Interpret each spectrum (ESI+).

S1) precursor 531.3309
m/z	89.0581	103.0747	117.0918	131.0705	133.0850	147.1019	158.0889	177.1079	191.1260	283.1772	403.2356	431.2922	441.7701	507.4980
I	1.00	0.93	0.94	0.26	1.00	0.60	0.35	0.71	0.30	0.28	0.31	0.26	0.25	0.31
Low-mass fragments fit 89.0581 C4H9O2+. Possible markers: 89.0581 (polyethylene glycol unit). No confident formula. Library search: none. tR 5.4 min.

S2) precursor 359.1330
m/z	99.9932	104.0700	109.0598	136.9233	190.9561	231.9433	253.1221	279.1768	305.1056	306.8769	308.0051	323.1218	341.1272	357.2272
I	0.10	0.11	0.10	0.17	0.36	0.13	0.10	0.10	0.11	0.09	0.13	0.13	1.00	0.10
Mass differences fit SO3 to 279.1768. Low-mass fragments fit 104.0700 C4H10NO2+. No confident formula. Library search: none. tR 5.5 min.

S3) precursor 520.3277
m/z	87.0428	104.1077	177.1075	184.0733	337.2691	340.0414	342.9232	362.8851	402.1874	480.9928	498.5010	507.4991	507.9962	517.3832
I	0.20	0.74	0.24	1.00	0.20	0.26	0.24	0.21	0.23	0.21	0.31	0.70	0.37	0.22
Low-mass fragments fit 104.1077 C5H14NO+, 87.0428 C4H7O2+. Possible markers: 104.1077 (choline). No confident formula. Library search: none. tR 5.7 min.

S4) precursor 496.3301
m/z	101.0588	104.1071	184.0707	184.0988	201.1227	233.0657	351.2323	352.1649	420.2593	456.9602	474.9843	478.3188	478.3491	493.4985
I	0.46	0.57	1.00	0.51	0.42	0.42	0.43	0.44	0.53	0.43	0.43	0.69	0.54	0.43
Mass differences fit H2O to 478.3188. Low-mass fragments fit 104.1071 C5H14NO+. Possible markers: 104.1071 (choline). No confident formula. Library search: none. tR 5.9 min.

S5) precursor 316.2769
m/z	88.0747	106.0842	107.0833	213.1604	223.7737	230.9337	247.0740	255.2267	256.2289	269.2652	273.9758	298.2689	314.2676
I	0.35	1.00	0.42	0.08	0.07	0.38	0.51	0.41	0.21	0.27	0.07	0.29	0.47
Mass differences fit H2O to 298.2689. Low-mass fragments fit 88.0747 C4H10NO+. No confident formula. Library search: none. tR 5.9 min.

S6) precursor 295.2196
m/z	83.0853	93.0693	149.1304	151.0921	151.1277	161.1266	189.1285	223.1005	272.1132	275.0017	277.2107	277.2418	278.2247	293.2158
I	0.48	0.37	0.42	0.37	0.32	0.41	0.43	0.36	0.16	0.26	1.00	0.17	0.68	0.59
Mass differences fit H2O to 277.2107. Low-mass fragments fit 83.0853 C6H11+. No confident formula. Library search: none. tR 6.1 min.

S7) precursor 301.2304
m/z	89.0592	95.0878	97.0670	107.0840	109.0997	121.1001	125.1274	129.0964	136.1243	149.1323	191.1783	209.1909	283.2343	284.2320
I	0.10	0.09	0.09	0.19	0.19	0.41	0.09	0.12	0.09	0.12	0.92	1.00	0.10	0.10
Low-mass fragments fit 89.0592 C4H9O2+. Ranked ion formulas (unconfirmed): C19H29N2O+ (62% of fragment height); C16H33N2OS+ (62% of fragment height). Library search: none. tR 6.1 min.

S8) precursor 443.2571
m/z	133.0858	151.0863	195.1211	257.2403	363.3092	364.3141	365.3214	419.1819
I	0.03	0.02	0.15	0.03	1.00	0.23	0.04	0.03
Tentative composition C21H41NaO6P+. Another ion of the same compound would help confirm this. Much of the strong signal is not assigned to this ion. tR 6.2 min.

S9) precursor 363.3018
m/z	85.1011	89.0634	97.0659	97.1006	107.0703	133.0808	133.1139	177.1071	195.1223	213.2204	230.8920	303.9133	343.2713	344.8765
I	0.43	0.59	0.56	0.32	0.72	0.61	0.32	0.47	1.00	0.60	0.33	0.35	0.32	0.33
Low-mass fragments fit 97.1006 C7H13+, 85.1011 C6H13+. No confident formula. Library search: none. tR 6.2 min.

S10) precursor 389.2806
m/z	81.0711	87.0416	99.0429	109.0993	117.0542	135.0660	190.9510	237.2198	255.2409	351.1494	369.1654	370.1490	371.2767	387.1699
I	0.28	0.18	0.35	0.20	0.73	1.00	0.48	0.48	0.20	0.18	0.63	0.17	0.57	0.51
Low-mass fragments fit 117.0542 C5H9O3+, 81.0711 C6H9+. No confident formula. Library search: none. tR 6.2 min.

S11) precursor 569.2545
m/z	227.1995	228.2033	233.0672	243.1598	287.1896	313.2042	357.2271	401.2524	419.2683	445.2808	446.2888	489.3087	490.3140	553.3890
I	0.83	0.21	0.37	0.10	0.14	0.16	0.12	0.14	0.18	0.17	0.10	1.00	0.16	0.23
No confident formula. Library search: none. tR 6.3 min.

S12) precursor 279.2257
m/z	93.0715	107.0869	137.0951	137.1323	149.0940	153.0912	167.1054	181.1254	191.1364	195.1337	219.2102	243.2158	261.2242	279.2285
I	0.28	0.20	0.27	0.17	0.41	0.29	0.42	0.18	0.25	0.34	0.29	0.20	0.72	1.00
No confident formula. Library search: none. tR 6.3 min.

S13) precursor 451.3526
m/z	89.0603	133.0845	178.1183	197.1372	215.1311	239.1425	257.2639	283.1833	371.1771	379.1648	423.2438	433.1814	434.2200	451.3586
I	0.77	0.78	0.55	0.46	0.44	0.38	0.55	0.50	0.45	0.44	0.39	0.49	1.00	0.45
Composition C24H48N2NaO4+; not identified further. Another ion of the same compound would help confirm this. Much of the strong signal is not assigned to this ion. tR 6.3 min.

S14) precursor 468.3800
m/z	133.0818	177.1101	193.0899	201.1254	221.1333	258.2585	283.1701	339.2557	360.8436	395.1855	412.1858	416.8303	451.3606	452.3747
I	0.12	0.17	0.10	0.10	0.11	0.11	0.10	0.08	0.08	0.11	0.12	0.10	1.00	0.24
Ranked ion formulas (unconfirmed): C31H50NO2+ (45% of fragment height). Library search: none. tR 6.7 min.

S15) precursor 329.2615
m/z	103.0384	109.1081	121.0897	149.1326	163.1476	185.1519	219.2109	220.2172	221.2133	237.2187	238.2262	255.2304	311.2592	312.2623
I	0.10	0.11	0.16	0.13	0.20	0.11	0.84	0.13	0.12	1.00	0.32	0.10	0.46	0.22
Low-mass fragments fit 103.0384 C4H7O3+. No confident formula. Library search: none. tR 6.7 min.

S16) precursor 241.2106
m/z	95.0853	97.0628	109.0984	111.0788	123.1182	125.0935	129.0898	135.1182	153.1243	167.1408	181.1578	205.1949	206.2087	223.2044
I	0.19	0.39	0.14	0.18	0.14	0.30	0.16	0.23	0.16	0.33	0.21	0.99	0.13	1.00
No confident formula. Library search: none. tR 6.9 min.

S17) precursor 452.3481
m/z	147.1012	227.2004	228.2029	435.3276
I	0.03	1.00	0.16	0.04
Ranked ion formulas (unconfirmed): C25H46N3O4+ (65% of fragment height). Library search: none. tR 6.9 min.

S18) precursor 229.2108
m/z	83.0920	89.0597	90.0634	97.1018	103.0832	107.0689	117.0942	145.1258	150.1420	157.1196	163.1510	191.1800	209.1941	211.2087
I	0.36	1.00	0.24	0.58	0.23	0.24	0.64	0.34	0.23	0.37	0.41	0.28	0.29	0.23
No confident formula. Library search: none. tR 7.0 min.

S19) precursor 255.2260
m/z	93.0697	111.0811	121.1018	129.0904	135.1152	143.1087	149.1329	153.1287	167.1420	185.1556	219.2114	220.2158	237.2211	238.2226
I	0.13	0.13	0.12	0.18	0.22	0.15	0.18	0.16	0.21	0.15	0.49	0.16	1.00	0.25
No confident formula. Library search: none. tR 7.1 min.

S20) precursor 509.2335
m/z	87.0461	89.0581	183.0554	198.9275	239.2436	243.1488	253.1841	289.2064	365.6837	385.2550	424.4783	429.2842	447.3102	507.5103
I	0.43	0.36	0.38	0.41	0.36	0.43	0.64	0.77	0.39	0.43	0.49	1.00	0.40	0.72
Low-mass fragments fit 89.0581 C4H9O2+, 87.0461 C4H7O2+. Possible markers: 89.0581 (polyethylene glycol unit). No confident formula. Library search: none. tR 7.2 min.

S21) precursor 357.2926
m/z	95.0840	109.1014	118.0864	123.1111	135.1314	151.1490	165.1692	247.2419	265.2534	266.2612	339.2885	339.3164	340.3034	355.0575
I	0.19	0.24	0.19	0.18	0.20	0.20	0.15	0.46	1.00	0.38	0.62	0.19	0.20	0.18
Low-mass fragments fit 151.1490 C11H19+, 118.0864 C5H12NO2+. No confident formula. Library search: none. tR 7.4 min.

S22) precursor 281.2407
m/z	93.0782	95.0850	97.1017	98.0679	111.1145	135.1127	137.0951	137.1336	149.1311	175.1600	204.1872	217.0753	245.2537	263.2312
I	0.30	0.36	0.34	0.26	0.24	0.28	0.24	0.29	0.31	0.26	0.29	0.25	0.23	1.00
Mass differences fit H2O to 263.2312. No confident formula. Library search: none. tR 7.4 min.

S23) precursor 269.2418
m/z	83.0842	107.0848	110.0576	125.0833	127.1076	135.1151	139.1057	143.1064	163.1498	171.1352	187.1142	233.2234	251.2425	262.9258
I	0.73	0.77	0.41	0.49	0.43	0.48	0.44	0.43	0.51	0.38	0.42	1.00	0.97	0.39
No confident formula. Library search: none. tR 7.5 min.

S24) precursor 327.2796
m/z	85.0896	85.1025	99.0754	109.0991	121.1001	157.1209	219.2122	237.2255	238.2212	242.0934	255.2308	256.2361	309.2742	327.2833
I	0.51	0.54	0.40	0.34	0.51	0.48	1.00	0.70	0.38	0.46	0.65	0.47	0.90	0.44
Low-mass fragments fit 85.1025 C6H13+. No confident formula. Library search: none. tR 7.7 min.

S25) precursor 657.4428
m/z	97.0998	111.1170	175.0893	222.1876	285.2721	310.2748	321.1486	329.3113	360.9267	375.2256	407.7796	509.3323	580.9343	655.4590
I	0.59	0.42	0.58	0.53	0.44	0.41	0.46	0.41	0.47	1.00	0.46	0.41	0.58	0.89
Low-mass fragments fit 111.1170 C8H15+, 97.0998 C7H13+. No confident formula. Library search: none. tR 7.7 min.

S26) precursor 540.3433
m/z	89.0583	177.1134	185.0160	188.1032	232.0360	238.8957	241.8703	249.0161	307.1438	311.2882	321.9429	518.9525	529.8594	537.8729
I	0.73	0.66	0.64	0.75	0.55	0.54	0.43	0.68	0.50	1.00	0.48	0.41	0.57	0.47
Low-mass fragments fit 89.0583 C4H9O2+. Possible markers: 89.0583 (polyethylene glycol unit). Ranked ion formulas (unconfirmed): C29H51NO6P+ (54% of fragment height). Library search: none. tR 7.7 min.

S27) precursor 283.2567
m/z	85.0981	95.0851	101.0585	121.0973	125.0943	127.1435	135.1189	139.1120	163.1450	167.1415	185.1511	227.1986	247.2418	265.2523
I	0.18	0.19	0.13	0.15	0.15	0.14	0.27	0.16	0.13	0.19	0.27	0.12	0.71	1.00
No confident formula. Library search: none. tR 7.7 min.

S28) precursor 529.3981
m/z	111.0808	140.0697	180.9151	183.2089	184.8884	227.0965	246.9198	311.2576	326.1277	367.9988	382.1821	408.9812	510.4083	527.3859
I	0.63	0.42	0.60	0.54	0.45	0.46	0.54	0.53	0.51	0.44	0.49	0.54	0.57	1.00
No confident formula. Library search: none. tR 7.8 min.

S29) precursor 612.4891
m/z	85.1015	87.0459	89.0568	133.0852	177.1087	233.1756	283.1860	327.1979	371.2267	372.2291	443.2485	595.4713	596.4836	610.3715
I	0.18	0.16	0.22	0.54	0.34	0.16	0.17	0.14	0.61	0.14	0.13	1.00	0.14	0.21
Low-mass fragments fit 87.0459 C4H7O2+, 85.1015 C6H13+. No confident formula. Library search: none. tR 7.8 min.

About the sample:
Organism or sample type: Homo sapiens
Mass spectrometer: maXis
This injection: extract: ethanol-water 1:1; method: C18 reverse phase, ESI positive, maXis; clinical group: healthy; material: facial skin swab
Dataset: Shiseido skin samples
